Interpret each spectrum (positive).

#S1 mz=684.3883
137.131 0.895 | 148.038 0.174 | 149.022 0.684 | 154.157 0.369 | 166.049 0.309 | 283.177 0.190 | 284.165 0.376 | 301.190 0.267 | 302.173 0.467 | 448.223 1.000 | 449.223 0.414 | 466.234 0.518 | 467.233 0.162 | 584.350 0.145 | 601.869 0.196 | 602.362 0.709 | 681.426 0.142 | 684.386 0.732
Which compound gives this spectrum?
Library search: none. Formula: undetermined. Low-mass fragments fit 154.157 C10H20N+, 137.131 C10H17+. Observed at 400 s.

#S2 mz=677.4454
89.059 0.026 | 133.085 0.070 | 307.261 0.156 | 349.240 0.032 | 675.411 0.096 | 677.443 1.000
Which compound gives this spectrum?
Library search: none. Formula: undetermined. Low-mass fragments fit 133.085 C6H13O3+, 89.059 C4H9O2+. Observed at 435 s.

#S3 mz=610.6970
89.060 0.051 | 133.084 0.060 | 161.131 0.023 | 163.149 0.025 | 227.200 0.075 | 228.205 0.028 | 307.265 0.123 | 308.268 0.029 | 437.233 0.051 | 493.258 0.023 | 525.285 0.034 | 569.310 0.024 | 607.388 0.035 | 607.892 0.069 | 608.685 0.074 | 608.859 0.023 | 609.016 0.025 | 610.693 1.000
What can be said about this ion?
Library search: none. Formula: undetermined. Low-mass fragments fit 161.131 C12H17+, 133.084 C6H13O3+. Observed at 450 s.

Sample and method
Source given for the study: Marine Sediment
Instrument: impact
Run details: extract: 50% methanol; material: marine reef sediment; method: C18 RP-UHPLC, positive mode, Bruker maXis Impact
Title: SEED Sediment Samples Dec 2018
